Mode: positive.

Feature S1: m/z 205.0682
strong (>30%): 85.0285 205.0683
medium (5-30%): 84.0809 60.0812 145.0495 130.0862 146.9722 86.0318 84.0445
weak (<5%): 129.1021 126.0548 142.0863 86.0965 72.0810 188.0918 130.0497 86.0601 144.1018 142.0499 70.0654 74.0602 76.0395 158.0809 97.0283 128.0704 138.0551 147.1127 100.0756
Fragments with one fitting formula: 84.0809 C5H10N+, 84.0445 C4H6NO+. Commonly read as 84.0809 (lysine or pipecolate immonium), though other structures fit. Elutes at 16 s.

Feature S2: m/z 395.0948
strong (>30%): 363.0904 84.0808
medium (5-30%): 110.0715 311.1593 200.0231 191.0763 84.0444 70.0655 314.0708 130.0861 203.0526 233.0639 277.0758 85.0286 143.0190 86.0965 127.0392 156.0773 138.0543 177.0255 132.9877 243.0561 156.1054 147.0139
Fragments with one fitting formula: 130.0861 C6H12NO2+, 127.0392 C6H7O3+, 110.0715 C5H8N3+, 86.0965 C5H12N+, 85.0286 C4H5O2+, 84.0808 C5H10N+, 84.0444 C4H6NO+, 70.0655 C4H8N+. Commonly read as 110.0715 (histidine immonium), 84.0808 (lysine or pipecolate immonium), 84.0444 (glutamate or glutamine fragment), though other structures fit. Elutes at 16 s.

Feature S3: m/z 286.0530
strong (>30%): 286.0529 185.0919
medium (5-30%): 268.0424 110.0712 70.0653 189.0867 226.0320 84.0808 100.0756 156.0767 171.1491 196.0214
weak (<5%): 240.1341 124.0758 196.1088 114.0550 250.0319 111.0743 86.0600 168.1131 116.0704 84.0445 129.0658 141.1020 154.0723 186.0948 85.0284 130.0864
Tentative composition C9H13NNaO8+. Elutes at 18 s.

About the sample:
Species: Mus musculus
Instrument: Q Exactive
Sleep: ad libitum
Treatment: MV
Method: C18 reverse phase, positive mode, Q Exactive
Time: necropsy
Strain: C57BL/6N
Extract: methanol-water (1:1)
Latitude and longitude as deposited: 42.06 N, 87.67 W
Material: stool
Data set: ONR Primary - Stool
